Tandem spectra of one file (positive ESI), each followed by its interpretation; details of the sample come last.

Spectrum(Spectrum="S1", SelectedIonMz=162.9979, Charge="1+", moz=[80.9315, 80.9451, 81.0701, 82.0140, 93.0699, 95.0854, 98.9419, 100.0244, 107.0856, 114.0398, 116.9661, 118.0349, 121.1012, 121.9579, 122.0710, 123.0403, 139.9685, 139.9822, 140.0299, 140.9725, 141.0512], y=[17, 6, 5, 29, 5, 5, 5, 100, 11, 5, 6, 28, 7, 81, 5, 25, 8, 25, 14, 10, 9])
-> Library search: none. Formula: undetermined. RT 333 s.

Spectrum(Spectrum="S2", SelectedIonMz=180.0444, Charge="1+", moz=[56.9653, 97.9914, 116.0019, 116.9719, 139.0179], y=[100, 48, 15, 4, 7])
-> Likely calcium adduct ion: CaC6H10N3O+. (p = 0.94). RT 333 s.

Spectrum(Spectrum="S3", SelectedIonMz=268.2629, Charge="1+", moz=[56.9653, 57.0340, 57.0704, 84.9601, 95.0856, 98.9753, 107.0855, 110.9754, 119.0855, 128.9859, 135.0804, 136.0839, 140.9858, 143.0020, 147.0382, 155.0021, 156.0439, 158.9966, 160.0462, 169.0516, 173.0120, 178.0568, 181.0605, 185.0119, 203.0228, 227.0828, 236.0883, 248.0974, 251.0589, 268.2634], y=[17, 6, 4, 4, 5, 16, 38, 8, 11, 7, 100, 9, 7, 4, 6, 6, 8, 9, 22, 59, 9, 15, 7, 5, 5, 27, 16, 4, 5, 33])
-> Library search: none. Formula: undetermined. Small ions: 95.0856 C7H11+, 57.0340 C3H5O+. RT 333 s.

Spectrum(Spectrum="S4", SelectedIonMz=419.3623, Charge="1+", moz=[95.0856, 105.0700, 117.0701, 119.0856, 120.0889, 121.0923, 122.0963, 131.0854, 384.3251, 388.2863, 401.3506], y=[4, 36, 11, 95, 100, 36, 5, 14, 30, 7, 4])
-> Ion formula probably C26H47N2O2+. (p = 0.82). RT 335 s.
Annotated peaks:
  384.3251 = C26H42NO+ loss of H2O + NH3
  131.0854 = C10H11+
  119.0856 = C9H11+
  117.0701 = C9H9+
  105.0700 = C8H9+
  95.0856 = C7H11+
Ranked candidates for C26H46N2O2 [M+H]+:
  CC(CCC(=O)NCCN)C1CCC2C3CCC4CC(O)CCC4(C)C3CCC12C 15%
  CC(CCC(=O)NCCN)C1CCC2C3C(O)CC4CCCCC4(C)C3CCC12C (in silico) 3%
  something else 82%

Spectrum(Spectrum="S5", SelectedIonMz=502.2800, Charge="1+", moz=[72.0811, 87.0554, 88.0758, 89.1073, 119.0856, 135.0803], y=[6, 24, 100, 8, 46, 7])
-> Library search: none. Formula: undetermined. Small ions: 119.0856 C9H11+, 89.1073 C4H13N2+, 88.0758 C4H10NO+, 87.0554 C3H7N2O+, 72.0811 C4H10N+. RT 335 s.

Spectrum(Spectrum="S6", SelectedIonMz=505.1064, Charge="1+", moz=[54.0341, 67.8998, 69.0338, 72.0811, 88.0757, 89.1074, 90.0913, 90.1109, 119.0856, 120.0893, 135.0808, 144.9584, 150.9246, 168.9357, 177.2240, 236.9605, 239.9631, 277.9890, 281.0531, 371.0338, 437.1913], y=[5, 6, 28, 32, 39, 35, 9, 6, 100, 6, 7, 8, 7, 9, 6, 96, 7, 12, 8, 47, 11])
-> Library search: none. Formula: undetermined. Small ions: 135.0808 C9H11O+, 119.0856 C9H11+, 90.0913 C4H12NO+, 89.1074 C4H13N2+, 88.0757 C4H10NO+, 72.0811 C4H10N+, 69.0338 C4H5O+, 54.0341 C3H4N+. RT 336 s.

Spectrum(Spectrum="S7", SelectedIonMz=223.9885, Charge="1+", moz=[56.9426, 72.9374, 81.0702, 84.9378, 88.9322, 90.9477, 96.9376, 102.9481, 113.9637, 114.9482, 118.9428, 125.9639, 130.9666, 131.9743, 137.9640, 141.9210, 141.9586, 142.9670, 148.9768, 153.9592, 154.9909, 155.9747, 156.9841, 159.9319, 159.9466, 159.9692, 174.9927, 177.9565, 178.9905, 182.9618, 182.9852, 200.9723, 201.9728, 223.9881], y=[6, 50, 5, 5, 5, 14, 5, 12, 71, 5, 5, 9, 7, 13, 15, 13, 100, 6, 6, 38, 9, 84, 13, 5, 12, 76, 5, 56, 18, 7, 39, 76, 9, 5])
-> Likely inorganic or metal-containing ion. (p = 0.80). RT 337 s.

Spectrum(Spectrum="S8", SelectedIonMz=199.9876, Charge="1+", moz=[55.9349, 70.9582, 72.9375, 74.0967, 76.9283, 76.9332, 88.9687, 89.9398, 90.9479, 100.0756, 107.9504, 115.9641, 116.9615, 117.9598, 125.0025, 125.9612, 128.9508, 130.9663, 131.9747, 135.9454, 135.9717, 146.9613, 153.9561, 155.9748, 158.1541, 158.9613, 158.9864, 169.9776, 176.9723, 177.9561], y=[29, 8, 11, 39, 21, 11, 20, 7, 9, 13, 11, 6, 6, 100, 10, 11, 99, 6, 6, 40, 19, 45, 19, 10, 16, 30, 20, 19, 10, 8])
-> Likely inorganic or metal-containing ion. (p = 0.80). RT 337 s.

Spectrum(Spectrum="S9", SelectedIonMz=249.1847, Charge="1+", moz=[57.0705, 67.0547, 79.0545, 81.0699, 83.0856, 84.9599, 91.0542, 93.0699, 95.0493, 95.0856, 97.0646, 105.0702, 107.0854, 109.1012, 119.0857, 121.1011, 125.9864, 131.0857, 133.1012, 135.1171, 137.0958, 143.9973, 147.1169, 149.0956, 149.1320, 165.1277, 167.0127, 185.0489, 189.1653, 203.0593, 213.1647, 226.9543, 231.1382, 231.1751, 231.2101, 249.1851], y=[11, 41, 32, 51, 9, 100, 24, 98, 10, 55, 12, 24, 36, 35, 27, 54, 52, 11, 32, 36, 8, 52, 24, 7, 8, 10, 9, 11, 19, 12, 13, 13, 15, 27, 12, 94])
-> The ion is C16H25O2+. (p = 1.00). RT 338 s.
Annotated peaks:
  249.1851 = C16H25O2+ precursor
  231.1751 = C16H23O+ loss of H2O
  213.1647 = C16H21+ loss of 2 H2O
  165.1277 = C11H17O+ loss of C5H8O
  149.1320 = C11H17+
  149.0956 = C10H13O+
  147.1169 = C11H15+
  137.0958 = C9H13O+
  135.1171 = C10H15+
  133.1012 = C10H13+
  131.0857 = C10H11+
  121.1011 = C9H13+
  119.0857 = C9H11+
  109.1012 = C8H13+
  107.0854 = C8H11+
  105.0702 = C8H9+
  97.0646 = C6H9O+
  95.0856 = C7H11+
  95.0493 = C6H7O+
  93.0699 = C7H9+
  91.0542 = C7H7+
  83.0856 = C6H11+
  81.0699 = C6H9+
  79.0545 = C6H7+
  67.0547 = C5H7+
  57.0705 = C4H9+

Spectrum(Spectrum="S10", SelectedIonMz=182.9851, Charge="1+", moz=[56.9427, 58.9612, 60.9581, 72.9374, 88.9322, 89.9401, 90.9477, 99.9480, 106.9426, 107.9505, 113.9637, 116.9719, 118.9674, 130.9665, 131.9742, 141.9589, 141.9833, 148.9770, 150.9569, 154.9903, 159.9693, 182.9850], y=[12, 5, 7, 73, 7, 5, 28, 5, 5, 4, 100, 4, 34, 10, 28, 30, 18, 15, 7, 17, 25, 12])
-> Likely inorganic or metal-containing ion. (p = 0.80). RT 338 s.

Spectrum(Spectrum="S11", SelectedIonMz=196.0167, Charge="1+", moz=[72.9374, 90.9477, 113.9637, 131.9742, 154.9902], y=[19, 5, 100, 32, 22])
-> Likely inorganic or metal-containing ion. (p = 0.80). RT 338 s.

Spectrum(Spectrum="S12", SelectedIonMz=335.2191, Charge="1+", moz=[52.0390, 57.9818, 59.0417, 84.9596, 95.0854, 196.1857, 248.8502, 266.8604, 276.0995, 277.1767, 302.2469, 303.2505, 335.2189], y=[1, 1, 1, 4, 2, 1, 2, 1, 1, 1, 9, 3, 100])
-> Ion formula probably C18H32NaO4+. This scan alone may not settle the call. RT 339 s.

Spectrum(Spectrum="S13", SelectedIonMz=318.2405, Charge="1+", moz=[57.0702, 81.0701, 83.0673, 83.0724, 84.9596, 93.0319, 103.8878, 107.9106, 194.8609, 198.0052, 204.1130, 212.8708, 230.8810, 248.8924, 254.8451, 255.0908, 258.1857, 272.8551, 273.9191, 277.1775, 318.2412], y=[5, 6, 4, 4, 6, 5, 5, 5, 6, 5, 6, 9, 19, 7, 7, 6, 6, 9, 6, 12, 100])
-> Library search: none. Formula: undetermined. Small ions: 81.0701 C6H9+, 57.0702 C4H9+. RT 341 s.

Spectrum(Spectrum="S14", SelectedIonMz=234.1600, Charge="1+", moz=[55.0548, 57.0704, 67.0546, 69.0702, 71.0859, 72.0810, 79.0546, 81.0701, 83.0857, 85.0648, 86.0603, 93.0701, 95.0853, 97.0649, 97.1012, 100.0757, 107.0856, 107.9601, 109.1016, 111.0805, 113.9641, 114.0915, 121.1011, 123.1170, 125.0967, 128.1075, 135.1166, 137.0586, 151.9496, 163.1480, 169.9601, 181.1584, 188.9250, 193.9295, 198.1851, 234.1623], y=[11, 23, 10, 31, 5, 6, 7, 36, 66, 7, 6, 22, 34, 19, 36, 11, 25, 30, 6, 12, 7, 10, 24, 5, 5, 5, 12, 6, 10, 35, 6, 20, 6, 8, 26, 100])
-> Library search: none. Formula candidates: C13H20N3O+, score 0.34. Small ions: 163.1480 C12H19+, 135.1166 C10H15+, 128.1075 C7H14NO+, 125.0967 C8H13O+, 123.1170 C9H15+, 121.1011 C9H13+, 114.0915 C6H12NO+, 111.0805 C7H11O+, 109.1016 C8H13+, 107.0856 C8H11+, 100.0757 C5H10NO+, 97.1012 C7H13+, 97.0649 C6H9O+, 95.0853 C7H11+, 93.0701 C7H9+, 86.0603 C4H8NO+, 85.0648 C5H9O+, 83.0857 C6H11+, 81.0701 C6H9+, 79.0546 C6H7+, 72.0810 C4H10N+, 71.0859 C5H11+, 69.0702 C5H9+, 67.0546 C5H7+, 57.0704 C4H9+, 55.0548 C4H7+. RT 341 s.

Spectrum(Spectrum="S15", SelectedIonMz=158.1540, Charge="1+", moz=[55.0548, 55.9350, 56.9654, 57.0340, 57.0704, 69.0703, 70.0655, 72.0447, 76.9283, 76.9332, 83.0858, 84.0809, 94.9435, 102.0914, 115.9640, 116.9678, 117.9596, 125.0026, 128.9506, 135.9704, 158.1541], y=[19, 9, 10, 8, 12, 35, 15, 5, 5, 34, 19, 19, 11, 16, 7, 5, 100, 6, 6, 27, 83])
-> Likely formula C9H19NO ([M+H]+, ion C9H20NO+). RT 342 s.

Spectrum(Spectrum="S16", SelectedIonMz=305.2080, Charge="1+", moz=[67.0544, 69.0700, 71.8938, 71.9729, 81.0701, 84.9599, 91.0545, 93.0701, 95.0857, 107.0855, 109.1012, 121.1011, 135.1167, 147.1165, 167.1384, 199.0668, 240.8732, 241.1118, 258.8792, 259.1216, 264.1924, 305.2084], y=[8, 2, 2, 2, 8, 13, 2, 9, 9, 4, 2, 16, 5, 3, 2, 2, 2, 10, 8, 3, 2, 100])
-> Ion formula probably C17H30NaO3+. Another ion of the same compound would help confirm this. (p = 0.89). RT 342 s.
Annotated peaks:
  305.2084 = C17H30NaO3+ precursor
  147.1165 = C11H15+
  135.1167 = C10H15+
  121.1011 = C9H13+
  109.1012 = C8H13+
  107.0855 = C8H11+
  95.0857 = C7H11+
  93.0701 = C7H9+
  91.0545 = C7H7+
  81.0701 = C6H9+
  69.0700 = C5H9+
  67.0544 = C5H7+

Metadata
Organism: Mus musculus
Mass spectrometer: Q Exactive
Sample: material: serum; strain: C57BL/6N; extract: methanol-water (4:1); method: C18 reverse phase, positive mode, Q Exactive; treatment: sleep deprivation
Data set: ONR Primary - plasma
